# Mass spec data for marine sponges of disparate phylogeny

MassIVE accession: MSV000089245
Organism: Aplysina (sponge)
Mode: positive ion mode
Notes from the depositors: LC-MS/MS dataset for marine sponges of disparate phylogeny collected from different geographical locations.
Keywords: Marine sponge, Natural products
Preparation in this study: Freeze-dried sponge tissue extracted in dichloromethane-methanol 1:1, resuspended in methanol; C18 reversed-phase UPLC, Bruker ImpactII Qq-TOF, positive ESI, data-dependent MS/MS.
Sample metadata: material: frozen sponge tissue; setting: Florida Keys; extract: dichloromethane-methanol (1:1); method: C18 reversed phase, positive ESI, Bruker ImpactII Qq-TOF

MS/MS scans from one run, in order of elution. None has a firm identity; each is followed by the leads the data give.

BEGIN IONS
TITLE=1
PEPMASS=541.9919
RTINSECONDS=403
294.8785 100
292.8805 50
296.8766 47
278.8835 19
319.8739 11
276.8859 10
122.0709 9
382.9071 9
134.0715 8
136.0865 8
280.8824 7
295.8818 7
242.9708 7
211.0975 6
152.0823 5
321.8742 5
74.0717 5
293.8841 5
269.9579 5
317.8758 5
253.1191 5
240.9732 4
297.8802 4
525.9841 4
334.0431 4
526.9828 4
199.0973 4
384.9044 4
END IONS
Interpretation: Likely inorganic or metal-containing ion. Estimated probability 0.80.

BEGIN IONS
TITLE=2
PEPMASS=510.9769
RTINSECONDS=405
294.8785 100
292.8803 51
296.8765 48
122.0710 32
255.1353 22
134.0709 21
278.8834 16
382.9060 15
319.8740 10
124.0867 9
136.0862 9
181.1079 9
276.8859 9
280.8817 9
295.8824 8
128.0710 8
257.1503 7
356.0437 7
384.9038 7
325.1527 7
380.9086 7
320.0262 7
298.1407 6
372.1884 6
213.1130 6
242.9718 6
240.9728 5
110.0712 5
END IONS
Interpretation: By mass alone: 134.0709 C7H8N3+, 128.0710 C6H10NO2+, 124.0867 C6H10N3+, 122.0710 C6H8N3+, 110.0712 C5H8N3+.

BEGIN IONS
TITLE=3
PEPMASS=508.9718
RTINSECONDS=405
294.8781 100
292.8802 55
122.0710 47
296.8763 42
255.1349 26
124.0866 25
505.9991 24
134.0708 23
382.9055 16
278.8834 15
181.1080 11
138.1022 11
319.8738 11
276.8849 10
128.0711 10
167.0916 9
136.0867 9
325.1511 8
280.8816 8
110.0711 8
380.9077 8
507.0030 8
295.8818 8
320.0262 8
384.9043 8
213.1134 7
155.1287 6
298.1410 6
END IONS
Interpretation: By mass alone: 167.0916 C6H15O5+, 138.1022 C7H12N3+, 136.0867 C7H10N3+, 134.0708 C7H8N3+, 128.0711 C6H10NO2+, 124.0866 C6H10N3+, 122.0710 C6H8N3+, 110.0711 C5H8N3+.

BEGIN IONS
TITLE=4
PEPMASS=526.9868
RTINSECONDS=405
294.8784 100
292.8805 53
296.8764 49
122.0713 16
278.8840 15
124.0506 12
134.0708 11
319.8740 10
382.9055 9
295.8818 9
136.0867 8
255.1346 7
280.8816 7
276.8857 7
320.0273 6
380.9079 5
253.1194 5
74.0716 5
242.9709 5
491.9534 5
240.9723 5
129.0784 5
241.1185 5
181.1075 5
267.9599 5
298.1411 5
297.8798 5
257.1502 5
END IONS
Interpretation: By mass alone: 136.0867 C7H10N3+, 134.0708 C7H8N3+, 124.0506 C5H6N3O+, 122.0713 C6H8N3+, 74.0716 C2H8N3+.

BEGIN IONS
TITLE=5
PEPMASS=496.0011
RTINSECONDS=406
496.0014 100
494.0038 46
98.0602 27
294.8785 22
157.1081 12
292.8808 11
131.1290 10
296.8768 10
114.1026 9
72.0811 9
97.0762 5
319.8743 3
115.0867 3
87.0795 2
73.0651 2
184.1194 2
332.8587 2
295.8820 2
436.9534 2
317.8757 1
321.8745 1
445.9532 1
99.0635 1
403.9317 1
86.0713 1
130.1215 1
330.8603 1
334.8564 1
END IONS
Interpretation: By mass alone: 157.1081 C6H13N4O+, 131.1290 C5H15N4+, 115.0867 C5H11N2O+, 114.1026 C5H12N3+, 98.0602 C5H8NO+, 97.0762 C5H9N2+, 72.0811 C4H10N+.

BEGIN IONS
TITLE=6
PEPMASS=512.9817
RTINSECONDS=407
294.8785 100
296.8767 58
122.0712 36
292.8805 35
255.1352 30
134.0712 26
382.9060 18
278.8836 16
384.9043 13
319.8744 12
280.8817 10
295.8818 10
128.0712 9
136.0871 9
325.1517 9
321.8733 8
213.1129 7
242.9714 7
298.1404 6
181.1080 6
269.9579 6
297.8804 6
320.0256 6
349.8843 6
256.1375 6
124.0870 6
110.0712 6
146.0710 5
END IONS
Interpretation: By mass alone: 146.0710 C8H8N3+, 136.0871 C7H10N3+, 134.0712 C7H8N3+, 128.0712 C6H10NO2+, 124.0870 C6H10N3+, 122.0712 C6H8N3+, 110.0712 C5H8N3+.

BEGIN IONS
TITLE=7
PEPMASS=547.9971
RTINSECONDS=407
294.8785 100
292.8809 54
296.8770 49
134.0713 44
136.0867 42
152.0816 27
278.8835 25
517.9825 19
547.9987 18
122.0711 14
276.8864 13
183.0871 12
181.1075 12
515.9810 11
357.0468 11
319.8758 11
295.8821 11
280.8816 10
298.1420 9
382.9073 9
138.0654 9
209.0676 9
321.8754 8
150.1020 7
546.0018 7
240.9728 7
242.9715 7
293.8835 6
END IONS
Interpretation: By mass alone: 152.0816 C7H10N3O+, 150.1020 C8H12N3+, 136.0867 C7H10N3+, 134.0713 C7H8N3+, 122.0711 C6H8N3+.

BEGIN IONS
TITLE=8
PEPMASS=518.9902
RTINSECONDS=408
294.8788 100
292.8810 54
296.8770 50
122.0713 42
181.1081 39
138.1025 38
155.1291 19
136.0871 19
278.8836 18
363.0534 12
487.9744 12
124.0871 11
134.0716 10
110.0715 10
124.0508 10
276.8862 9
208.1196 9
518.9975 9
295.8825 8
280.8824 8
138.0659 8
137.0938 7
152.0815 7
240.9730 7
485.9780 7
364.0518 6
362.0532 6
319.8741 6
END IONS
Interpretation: By mass alone: 155.1291 C7H15N4+, 138.1025 C7H12N3+, 136.0871 C7H10N3+, 134.0716 C7H8N3+, 124.0871 C6H10N3+, 124.0508 C5H6N3O+, 122.0713 C6H8N3+, 110.0715 C5H8N3+.

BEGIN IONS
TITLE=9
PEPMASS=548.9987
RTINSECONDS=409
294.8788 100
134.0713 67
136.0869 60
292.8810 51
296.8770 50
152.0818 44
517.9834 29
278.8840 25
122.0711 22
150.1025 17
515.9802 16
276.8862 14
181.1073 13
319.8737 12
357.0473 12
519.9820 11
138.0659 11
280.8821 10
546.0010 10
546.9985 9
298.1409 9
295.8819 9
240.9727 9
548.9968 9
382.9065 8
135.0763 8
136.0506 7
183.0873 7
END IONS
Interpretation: By mass alone: 152.0818 C7H10N3O+, 150.1025 C8H12N3+, 138.0659 C6H8N3O+, 136.0869 C7H10N3+, 134.0713 C7H8N3+, 122.0711 C6H8N3+.

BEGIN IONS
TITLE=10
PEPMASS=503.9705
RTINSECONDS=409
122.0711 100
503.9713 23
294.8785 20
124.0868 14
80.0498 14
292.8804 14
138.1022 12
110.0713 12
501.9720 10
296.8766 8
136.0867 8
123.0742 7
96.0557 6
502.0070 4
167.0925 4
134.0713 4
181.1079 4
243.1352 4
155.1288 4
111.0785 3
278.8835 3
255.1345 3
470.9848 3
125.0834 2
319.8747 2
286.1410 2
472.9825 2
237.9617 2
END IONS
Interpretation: By mass alone: 138.1022 C7H12N3+, 136.0867 C7H10N3+, 124.0868 C6H10N3+, 122.0711 C6H8N3+, 110.0713 C5H8N3+, 96.0557 C4H6N3+, 80.0498 C5H6N+.

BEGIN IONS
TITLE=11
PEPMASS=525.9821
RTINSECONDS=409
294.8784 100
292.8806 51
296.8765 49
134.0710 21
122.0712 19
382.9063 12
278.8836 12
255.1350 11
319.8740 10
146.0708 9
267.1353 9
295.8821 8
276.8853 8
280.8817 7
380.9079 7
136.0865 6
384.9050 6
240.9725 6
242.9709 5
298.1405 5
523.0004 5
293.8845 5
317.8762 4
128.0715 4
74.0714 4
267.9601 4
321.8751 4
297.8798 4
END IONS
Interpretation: Likely inorganic or metal-containing ion. Estimated probability 0.80.

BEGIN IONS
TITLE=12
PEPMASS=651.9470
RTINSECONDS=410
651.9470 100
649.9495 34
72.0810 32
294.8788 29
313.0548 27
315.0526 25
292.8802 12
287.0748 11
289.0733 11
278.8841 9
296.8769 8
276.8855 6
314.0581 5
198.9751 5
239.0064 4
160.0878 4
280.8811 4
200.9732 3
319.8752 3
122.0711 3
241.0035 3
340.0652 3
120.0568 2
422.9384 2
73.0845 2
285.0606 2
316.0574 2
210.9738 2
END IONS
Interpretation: By mass alone: 122.0711 C6H8N3+, 72.0810 C4H10N+.

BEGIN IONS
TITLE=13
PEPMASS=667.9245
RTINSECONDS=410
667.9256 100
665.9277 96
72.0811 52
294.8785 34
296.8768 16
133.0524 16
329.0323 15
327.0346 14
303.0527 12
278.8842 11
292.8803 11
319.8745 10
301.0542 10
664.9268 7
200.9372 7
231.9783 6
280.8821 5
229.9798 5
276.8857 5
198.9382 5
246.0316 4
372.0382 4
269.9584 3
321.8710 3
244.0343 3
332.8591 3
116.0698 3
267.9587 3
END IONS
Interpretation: Likely inorganic or metal-containing ion. Estimated probability 0.65.

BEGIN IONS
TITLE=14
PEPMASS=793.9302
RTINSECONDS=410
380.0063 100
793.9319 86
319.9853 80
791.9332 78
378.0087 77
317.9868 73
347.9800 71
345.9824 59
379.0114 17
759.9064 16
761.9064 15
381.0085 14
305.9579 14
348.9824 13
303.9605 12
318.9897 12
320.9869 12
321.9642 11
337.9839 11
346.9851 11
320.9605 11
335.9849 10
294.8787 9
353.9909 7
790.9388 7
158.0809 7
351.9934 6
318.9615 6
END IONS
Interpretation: Mass differences fit CH4O to 761.9064. By mass alone: 158.0809 C7H12NO3+.

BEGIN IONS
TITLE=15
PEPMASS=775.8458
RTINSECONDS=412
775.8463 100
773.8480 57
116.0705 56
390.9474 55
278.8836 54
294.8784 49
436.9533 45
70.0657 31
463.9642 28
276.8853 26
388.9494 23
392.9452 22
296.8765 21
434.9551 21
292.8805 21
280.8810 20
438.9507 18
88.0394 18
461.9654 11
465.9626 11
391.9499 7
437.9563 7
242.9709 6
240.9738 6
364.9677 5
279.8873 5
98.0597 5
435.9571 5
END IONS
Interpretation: By mass alone: 116.0705 C5H10NO2+, 88.0394 C3H6NO2+, 70.0657 C4H8N+. Possible markers: 70.0657 (proline immonium).

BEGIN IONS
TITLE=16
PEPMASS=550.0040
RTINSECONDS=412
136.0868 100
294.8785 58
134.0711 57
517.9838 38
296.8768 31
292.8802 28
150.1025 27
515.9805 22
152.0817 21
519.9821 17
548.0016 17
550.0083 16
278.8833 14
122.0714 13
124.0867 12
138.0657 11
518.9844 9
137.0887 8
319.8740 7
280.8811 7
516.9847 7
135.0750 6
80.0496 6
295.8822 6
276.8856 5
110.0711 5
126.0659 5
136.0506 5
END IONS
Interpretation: By mass alone: 152.0817 C7H10N3O+, 150.1025 C8H12N3+, 138.0657 C6H8N3O+, 136.0868 C7H10N3+, 134.0711 C7H8N3+, 124.0867 C6H10N3+, 122.0714 C6H8N3+, 80.0496 C5H6N+.

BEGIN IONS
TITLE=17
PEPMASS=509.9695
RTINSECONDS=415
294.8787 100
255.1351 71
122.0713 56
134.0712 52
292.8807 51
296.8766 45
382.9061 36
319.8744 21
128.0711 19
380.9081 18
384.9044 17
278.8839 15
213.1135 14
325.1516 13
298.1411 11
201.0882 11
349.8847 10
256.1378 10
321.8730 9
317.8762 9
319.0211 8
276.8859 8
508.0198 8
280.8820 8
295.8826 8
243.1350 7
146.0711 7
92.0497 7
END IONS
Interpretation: By mass alone: 146.0711 C8H8N3+, 134.0712 C7H8N3+, 128.0711 C6H10NO2+, 122.0713 C6H8N3+, 92.0497 C6H6N+.

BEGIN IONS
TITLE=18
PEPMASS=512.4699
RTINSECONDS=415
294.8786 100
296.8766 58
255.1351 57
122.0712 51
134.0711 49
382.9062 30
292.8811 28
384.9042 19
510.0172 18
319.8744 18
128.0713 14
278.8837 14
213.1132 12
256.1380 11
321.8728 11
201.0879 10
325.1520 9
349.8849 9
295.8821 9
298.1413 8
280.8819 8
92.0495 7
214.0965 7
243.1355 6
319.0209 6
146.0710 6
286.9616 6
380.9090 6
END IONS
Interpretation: By mass alone: 146.0710 C8H8N3+, 134.0711 C7H8N3+, 128.0713 C6H10NO2+, 122.0712 C6H8N3+, 92.0495 C6H6N+.

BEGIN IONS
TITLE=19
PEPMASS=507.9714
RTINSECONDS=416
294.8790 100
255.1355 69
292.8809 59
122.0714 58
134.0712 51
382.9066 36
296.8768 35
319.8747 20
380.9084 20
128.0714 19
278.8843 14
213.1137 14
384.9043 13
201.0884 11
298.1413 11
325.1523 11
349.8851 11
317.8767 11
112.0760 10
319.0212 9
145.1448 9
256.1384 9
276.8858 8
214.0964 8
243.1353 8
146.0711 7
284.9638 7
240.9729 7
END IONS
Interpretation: By mass alone: 146.0711 C8H8N3+, 145.1448 C6H17N4+, 134.0712 C7H8N3+, 122.0714 C6H8N3+, 112.0760 C6H10NO+.
